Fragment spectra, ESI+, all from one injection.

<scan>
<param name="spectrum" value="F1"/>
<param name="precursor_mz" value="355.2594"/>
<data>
<pt moz="93.0717" ab="16"/>
<pt moz="129.0649" ab="44" label="C5H9N2O2+"/>
<pt moz="130.0514" ab="100"/>
<pt moz="147.0741" ab="24"/>
<pt moz="149.0960" ab="9" label="C10H13O+"/>
<pt moz="173.1181" ab="20" label="C9H17O3+"/>
<pt moz="177.0906" ab="15" label="C11H13O2+"/>
<pt moz="185.1107" ab="10"/>
<pt moz="191.1787" ab="11" label="C14H23+"/>
<pt moz="195.0868" ab="13"/>
<pt moz="205.1222" ab="16"/>
<pt moz="209.1168" ab="14" label="C12H17O3+"/>
<pt moz="209.1856" ab="19"/>
<pt moz="221.2187" ab="5"/>
<pt moz="226.2186" ab="16"/>
<pt moz="227.1877" ab="15"/>
<pt moz="240.1782" ab="15"/>
<pt moz="245.1150" ab="16"/>
<pt moz="253.1828" ab="11"/>
<pt moz="279.1954" ab="16" label="C17H27O3+ loss of C2H8N2O"/>
<pt moz="309.1051" ab="10"/>
<pt moz="333.2966" ab="6"/>
<pt moz="335.2130" ab="12"/>
<pt moz="337.2400" ab="12"/>
<pt moz="338.2456" ab="12"/>
<pt moz="355.2610" ab="55" label="C19H35N2O4+ (precursor)"/>
</data>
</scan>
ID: A weak lead: FA 14:1 amide of glutamine, C19H34N2O4, [M+H]+. Retention time: 5.3 min.

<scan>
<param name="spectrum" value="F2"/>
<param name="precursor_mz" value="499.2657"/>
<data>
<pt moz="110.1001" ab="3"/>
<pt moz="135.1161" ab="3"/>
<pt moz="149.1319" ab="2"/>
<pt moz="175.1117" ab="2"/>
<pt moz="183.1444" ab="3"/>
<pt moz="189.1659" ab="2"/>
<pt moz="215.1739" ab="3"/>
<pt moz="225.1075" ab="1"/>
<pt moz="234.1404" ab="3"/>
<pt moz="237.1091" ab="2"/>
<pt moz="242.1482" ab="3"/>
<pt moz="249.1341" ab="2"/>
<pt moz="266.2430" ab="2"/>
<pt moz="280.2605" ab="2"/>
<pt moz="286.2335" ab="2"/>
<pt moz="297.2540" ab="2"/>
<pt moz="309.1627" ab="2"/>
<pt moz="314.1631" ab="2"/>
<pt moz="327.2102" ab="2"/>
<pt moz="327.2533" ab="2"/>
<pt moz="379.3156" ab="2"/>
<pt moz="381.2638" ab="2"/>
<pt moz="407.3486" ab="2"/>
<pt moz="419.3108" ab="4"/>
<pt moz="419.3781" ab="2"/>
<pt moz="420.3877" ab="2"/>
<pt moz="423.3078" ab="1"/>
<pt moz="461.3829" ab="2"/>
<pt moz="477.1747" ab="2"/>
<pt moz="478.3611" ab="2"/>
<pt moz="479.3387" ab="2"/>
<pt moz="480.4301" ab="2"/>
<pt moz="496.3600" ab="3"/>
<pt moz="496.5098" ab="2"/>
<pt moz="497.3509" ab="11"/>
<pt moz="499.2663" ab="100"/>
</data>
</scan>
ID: Precursor loses SO3 to 419.3108. By mass alone: 149.1319 C11H17+. No confident formula. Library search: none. Retention time: 7.8 min.

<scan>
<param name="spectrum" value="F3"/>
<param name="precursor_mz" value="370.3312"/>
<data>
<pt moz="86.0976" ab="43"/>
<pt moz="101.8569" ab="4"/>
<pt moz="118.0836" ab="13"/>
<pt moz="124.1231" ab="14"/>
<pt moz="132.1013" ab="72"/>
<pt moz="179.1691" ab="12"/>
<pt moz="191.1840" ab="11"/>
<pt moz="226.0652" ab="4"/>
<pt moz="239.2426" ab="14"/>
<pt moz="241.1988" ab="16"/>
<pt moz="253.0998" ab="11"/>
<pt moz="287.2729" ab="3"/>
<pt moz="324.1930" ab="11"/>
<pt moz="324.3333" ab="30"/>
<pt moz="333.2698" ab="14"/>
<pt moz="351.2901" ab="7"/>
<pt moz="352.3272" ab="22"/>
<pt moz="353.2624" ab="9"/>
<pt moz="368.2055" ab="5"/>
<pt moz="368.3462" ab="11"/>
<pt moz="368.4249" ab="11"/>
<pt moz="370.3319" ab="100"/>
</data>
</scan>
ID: Composition C22H44NO3+; not identified further. Retention time: 7.6 min.

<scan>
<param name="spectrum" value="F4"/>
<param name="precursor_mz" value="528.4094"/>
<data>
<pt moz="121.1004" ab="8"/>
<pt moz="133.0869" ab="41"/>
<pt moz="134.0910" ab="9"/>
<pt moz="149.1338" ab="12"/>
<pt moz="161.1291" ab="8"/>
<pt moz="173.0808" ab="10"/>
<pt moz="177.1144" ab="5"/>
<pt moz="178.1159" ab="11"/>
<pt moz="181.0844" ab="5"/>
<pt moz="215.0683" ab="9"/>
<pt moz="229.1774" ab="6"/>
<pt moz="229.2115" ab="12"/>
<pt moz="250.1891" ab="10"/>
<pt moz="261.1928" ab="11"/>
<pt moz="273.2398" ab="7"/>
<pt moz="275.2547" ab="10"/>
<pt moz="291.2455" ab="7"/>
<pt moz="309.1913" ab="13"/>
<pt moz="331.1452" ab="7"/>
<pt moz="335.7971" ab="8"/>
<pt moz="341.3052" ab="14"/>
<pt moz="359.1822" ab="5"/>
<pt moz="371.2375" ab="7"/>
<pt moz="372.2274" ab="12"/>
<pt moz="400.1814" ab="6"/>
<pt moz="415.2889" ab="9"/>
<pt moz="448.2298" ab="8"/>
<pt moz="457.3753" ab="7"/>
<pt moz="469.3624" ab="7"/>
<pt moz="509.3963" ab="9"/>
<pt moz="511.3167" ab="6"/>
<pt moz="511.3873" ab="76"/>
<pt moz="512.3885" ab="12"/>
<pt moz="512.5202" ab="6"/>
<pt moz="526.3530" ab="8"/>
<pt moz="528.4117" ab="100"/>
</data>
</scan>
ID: [M+NH4]+ of C26H54O9; a weak lead is CCCCCCCCCCOCCOCCOCCOCCOCCOCCOCCOCCO or something close to it. Retention time: 5.8 min.

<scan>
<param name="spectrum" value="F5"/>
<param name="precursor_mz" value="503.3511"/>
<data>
<pt moz="125.0588" ab="6" label="C7H9O2+"/>
<pt moz="133.0850" ab="7" label="C6H13O3+"/>
<pt moz="147.1199" ab="8"/>
<pt moz="175.1030" ab="5"/>
<pt moz="177.1131" ab="9" label="C8H17O4+"/>
<pt moz="194.0004" ab="7"/>
<pt moz="195.1198" ab="12"/>
<pt moz="197.1180" ab="5" label="C11H17O3+"/>
<pt moz="219.1724" ab="6"/>
<pt moz="233.1821" ab="6"/>
<pt moz="241.0412" ab="13"/>
<pt moz="245.1281" ab="9"/>
<pt moz="285.1942" ab="6"/>
<pt moz="311.2552" ab="7" label="C17H36NaO3+"/>
<pt moz="313.2080" ab="5"/>
<pt moz="363.3078" ab="79" label="C20H43O5+"/>
<pt moz="407.2960" ab="5"/>
<pt moz="407.3391" ab="25" label="C22H47O6+ loss of C3H5NaO2"/>
<pt moz="422.3389" ab="5"/>
<pt moz="424.3612" ab="32"/>
<pt moz="425.3800" ab="16"/>
<pt moz="440.9572" ab="4"/>
<pt moz="443.2702" ab="10"/>
<pt moz="483.0873" ab="6"/>
<pt moz="483.2928" ab="4"/>
<pt moz="484.3086" ab="9"/>
<pt moz="488.2939" ab="5"/>
<pt moz="500.2487" ab="5"/>
<pt moz="500.4115" ab="8"/>
<pt moz="501.1753" ab="5"/>
<pt moz="501.3312" ab="9"/>
<pt moz="503.3576" ab="100" label="C25H52NaO8+ (precursor)"/>
</data>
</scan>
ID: Best ion formula, uncertain: C25H52NaO8+. This ion alone may not settle the call. Retention time: 6.0 min.

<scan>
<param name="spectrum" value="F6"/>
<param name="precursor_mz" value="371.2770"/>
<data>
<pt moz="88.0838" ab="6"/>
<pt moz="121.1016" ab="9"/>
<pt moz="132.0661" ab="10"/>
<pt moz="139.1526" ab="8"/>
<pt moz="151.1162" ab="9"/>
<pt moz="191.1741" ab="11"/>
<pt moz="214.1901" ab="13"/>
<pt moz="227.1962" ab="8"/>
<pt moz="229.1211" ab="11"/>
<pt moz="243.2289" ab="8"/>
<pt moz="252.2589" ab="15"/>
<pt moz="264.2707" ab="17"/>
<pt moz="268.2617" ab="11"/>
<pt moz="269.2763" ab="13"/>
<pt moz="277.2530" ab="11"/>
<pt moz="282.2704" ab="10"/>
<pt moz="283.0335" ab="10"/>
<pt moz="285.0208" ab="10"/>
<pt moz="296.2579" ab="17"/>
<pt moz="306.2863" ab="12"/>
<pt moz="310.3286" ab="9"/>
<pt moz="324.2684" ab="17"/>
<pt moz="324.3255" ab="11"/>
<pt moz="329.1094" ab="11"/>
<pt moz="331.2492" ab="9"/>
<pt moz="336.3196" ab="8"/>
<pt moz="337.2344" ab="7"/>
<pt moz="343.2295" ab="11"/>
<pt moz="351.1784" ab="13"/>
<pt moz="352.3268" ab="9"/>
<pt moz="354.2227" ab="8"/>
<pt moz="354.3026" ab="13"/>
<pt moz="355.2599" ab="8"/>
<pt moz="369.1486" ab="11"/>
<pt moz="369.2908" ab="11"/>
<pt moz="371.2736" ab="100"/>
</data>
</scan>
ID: Composition C19H40NaO5+; not identified further. This ion alone may not settle the call. Much of the strong signal is not assigned to this ion. Retention time: 6.4 min.

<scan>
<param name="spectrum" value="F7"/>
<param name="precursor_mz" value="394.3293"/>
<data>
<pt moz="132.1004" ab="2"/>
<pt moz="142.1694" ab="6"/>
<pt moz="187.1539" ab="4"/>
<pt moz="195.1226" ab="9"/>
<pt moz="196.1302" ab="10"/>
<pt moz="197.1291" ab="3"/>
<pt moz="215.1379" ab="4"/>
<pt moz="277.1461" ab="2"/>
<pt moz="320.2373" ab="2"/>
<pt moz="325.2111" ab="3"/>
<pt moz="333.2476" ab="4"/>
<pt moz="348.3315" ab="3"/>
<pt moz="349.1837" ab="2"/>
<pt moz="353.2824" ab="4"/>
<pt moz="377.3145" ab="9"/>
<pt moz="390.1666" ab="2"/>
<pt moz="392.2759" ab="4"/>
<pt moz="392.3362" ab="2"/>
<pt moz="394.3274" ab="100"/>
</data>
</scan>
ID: Composition C22H45NNaO3+; not identified further. This ion alone may not settle the call. Retention time: 7.3 min.

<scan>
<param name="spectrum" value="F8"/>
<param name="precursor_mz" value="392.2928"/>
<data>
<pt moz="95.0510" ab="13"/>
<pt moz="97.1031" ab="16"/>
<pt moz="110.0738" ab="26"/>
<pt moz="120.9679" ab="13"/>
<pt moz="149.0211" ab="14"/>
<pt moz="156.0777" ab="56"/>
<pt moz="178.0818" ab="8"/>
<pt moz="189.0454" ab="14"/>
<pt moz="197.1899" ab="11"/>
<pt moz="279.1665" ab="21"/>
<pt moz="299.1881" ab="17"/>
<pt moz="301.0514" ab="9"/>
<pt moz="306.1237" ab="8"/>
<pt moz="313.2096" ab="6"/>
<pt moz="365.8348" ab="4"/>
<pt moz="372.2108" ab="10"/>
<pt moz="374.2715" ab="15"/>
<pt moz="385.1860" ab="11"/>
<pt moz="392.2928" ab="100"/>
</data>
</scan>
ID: Best ion formula, uncertain: C22H38N3O3+. This scan alone may not settle the call. Retention time: 5.3 min.

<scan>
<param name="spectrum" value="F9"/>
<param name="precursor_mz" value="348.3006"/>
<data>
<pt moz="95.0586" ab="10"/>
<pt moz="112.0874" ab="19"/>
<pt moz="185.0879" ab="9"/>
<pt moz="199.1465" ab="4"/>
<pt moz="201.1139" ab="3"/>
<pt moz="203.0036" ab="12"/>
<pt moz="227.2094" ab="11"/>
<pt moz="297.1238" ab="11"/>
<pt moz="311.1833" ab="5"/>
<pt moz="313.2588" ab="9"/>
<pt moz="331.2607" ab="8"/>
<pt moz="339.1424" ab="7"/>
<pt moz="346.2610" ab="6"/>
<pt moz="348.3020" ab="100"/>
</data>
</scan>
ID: Best ion formula, uncertain: C21H38N3O+. This scan alone may not settle the call. Retention time: 5.6 min.

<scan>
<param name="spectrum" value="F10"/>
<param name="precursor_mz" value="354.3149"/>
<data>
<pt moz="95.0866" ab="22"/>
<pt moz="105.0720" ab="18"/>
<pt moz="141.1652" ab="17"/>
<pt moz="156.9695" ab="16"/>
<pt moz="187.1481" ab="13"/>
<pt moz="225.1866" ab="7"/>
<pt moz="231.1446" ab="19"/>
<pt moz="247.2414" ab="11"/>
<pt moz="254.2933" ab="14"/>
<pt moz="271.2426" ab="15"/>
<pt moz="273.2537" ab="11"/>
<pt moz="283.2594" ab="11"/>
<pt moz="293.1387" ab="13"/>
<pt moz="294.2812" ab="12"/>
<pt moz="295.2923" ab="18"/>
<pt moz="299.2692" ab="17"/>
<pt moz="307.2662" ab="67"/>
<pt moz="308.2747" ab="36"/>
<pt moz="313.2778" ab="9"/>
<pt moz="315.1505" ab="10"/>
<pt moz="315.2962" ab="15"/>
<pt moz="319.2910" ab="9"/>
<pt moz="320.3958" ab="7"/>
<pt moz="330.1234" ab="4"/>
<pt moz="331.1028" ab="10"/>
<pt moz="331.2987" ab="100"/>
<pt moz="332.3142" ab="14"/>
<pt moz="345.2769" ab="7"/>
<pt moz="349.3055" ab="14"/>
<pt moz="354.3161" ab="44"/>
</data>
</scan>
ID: Precursor loses C2H6O to 308.2747. By mass alone: 95.0866 C7H11+. No confident formula. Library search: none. Retention time: 8.0 min.

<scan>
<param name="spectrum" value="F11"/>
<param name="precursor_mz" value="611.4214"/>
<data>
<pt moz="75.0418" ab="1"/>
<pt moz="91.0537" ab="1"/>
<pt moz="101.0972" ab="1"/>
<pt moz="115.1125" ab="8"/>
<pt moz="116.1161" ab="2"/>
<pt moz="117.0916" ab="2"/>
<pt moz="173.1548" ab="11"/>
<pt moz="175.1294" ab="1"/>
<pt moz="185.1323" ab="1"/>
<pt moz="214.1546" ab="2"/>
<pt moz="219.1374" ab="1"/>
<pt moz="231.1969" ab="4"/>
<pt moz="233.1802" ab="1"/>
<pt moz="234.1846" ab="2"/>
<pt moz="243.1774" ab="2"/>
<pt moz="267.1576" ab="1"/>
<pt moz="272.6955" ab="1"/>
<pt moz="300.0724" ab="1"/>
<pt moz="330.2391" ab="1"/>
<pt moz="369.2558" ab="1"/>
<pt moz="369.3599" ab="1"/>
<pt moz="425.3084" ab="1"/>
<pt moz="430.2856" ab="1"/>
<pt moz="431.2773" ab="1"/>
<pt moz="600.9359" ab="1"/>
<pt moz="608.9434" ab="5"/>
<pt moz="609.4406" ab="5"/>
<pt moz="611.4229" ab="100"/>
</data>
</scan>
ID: By mass alone: 117.0916 C6H13O2+, 115.1125 C7H15O+, 101.0972 C6H13O+, 91.0537 C7H7+. No confident formula. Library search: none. Retention time: 8.8 min.

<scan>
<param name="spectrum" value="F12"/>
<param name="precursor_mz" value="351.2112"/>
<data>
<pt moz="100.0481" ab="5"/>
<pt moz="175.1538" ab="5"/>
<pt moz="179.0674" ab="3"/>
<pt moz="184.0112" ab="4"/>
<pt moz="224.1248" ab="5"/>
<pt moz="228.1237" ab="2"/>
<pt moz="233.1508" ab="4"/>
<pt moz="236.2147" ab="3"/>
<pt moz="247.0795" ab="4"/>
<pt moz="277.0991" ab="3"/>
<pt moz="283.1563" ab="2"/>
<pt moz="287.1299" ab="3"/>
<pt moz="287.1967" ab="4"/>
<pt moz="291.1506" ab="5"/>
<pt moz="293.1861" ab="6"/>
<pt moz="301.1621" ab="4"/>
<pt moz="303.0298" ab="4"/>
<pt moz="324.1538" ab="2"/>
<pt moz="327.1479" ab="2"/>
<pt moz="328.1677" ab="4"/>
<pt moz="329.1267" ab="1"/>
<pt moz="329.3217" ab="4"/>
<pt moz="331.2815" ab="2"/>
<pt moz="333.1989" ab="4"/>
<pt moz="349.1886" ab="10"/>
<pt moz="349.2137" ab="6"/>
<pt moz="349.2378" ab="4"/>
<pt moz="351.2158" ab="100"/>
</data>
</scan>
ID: Best ion formula, uncertain: C18H32NaO5+. This ion alone may not settle the call. Retention time: 3.4 min.

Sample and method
Organism or sample type: Homo sapiens
Acquired on: maXis
Preparation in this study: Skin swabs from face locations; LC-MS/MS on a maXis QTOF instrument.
Time: day 14, 0 hours after use
Material: facial skin swab
Treatment: Colgate facial cleanser
Data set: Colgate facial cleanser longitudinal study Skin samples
